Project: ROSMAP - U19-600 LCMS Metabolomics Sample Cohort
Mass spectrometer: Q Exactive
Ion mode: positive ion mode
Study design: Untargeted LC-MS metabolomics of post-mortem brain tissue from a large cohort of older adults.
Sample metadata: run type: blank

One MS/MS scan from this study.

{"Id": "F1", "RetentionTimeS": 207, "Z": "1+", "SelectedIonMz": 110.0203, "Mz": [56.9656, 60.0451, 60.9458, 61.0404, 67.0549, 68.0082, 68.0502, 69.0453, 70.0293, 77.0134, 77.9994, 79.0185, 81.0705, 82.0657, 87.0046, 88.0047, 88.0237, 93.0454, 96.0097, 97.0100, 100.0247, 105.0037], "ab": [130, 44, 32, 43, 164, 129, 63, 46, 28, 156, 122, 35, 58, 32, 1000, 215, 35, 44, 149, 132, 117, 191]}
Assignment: Likely magnesium adduct ion: MgC2H4N3O+. This scan alone may not settle the call.
